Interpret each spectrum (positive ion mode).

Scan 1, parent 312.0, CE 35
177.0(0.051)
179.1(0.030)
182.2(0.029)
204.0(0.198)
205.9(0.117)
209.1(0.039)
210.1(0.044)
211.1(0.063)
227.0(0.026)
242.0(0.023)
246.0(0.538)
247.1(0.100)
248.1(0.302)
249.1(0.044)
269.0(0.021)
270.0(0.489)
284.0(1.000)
Likely inorganic or metal-containing ion. This scan alone may not settle the call. tR 0.0 min.

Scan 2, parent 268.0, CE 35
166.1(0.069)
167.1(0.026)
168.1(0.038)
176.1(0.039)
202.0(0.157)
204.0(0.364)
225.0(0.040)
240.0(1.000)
Likely inorganic or metal-containing ion. This scan alone may not settle the call. tR 0.1 min.

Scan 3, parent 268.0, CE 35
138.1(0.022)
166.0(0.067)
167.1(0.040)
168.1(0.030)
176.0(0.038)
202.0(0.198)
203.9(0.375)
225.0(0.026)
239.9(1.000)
Likely inorganic or metal-containing ion. This scan alone may not settle the call. tR 0.2 min.

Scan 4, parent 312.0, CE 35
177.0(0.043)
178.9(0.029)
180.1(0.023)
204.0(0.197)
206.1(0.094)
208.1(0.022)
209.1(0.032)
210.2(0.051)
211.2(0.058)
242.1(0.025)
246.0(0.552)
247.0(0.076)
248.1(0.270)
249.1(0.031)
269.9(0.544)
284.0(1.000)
Likely inorganic or metal-containing ion. This scan alone may not settle the call. tR 0.2 min.

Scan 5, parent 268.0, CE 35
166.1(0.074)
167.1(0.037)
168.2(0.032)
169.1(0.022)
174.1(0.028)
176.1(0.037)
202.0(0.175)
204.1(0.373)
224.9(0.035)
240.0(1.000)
Likely inorganic or metal-containing ion. This scan alone may not settle the call. tR 0.1 min.

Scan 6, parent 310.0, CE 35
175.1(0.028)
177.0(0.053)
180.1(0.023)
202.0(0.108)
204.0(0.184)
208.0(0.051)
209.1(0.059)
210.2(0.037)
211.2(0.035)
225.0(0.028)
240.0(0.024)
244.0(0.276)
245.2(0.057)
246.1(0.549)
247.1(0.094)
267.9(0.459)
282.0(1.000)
Likely inorganic or metal-containing ion. This scan alone may not settle the call. tR 0.2 min.

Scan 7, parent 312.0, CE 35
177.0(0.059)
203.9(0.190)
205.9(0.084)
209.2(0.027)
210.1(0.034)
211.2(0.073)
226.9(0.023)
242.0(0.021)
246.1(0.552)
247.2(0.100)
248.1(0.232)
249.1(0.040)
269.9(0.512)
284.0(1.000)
Likely inorganic or metal-containing ion. This scan alone may not settle the call. tR 0.1 min.

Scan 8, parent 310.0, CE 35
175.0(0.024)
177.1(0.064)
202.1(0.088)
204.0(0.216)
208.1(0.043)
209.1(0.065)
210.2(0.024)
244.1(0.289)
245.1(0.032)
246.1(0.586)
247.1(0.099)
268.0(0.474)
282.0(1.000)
Likely inorganic or metal-containing ion. This scan alone may not settle the call. tR 0.3 min.

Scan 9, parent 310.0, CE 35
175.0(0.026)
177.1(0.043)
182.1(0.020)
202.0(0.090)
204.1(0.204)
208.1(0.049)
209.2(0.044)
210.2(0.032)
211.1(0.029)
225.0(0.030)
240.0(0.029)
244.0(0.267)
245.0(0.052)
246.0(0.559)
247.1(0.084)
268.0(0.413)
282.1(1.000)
Likely inorganic or metal-containing ion. This scan alone may not settle the call. tR 0.2 min.

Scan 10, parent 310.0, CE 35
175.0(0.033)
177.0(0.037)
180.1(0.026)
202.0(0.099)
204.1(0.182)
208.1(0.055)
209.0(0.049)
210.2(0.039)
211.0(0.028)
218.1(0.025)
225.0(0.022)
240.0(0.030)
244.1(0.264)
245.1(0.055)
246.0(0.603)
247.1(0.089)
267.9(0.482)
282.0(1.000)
Likely inorganic or metal-containing ion. This scan alone may not settle the call. tR 0.2 min.

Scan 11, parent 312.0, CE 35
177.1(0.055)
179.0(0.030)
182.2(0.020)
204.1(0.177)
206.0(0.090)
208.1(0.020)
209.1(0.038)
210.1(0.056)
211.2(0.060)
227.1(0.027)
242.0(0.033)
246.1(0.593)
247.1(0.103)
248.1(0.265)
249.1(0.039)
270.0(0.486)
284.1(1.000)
Likely inorganic or metal-containing ion. This scan alone may not settle the call. tR 0.3 min.

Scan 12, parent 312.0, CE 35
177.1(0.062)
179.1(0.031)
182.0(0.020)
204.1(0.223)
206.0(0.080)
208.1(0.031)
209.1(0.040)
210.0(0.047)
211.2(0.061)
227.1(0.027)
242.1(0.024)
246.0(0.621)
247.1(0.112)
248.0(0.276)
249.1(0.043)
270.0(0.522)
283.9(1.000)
Likely inorganic or metal-containing ion. This scan alone may not settle the call. tR 0.2 min.

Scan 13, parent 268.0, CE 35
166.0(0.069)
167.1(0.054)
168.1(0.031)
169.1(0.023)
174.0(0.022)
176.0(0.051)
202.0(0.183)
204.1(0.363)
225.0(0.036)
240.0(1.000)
Likely inorganic or metal-containing ion. This scan alone may not settle the call. tR 0.2 min.

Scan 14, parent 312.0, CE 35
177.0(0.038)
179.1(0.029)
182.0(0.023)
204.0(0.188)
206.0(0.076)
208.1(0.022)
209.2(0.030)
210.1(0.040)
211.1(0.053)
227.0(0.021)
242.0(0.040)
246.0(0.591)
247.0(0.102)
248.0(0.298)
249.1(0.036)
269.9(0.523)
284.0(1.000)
Likely inorganic or metal-containing ion. This scan alone may not settle the call. tR 0.2 min.

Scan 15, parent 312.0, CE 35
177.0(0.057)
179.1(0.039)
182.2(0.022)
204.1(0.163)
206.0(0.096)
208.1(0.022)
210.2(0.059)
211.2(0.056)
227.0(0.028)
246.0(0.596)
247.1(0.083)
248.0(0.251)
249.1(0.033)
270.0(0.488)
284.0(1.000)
Likely inorganic or metal-containing ion. This scan alone may not settle the call. tR 0.3 min.

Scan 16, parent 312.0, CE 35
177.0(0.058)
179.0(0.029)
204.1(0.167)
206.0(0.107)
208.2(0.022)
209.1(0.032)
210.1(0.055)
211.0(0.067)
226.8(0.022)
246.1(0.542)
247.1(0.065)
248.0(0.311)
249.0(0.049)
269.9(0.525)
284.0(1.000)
Likely inorganic or metal-containing ion. This scan alone may not settle the call. tR 0.1 min.

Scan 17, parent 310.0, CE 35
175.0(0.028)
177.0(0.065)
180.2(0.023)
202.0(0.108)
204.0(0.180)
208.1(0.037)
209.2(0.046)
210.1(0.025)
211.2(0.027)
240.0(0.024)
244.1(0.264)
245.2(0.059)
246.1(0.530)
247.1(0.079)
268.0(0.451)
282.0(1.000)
Likely inorganic or metal-containing ion. This scan alone may not settle the call. tR 0.1 min.

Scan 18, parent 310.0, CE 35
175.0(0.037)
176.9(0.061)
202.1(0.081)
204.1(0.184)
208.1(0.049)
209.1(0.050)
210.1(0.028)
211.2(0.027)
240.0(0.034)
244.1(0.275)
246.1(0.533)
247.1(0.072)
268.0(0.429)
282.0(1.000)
Likely inorganic or metal-containing ion. This scan alone may not settle the call. tR 0.2 min.

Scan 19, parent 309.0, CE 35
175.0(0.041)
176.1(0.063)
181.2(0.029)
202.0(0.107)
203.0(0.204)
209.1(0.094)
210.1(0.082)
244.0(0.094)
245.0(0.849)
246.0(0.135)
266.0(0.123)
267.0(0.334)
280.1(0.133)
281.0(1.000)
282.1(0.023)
Likely metal adduct ion. tR 0.1 min.

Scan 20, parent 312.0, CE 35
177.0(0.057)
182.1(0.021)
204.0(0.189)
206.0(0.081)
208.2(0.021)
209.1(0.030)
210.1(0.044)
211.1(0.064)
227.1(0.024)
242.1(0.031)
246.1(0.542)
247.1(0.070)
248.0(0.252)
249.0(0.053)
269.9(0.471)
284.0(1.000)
Likely inorganic or metal-containing ion. This scan alone may not settle the call. tR 0.1 min.

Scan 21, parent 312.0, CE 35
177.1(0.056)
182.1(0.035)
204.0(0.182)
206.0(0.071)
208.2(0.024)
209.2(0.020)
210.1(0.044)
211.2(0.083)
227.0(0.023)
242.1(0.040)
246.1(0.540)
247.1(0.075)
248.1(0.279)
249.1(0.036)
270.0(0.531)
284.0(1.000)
Likely inorganic or metal-containing ion. This scan alone may not settle the call. tR 0.2 min.

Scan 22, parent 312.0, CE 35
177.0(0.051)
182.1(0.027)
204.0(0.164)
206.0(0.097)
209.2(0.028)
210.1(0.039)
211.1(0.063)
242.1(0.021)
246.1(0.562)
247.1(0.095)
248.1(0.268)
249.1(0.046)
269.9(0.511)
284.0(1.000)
Likely inorganic or metal-containing ion. tR 0.1 min.

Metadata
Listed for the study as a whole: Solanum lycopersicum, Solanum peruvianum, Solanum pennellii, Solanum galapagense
Mass spectrometer: LTQ-FT (Thermo Fisher Scientific)
Run details: organism: Solanum peruvianum; cultivar: LA3858; tissue: fruit
Study: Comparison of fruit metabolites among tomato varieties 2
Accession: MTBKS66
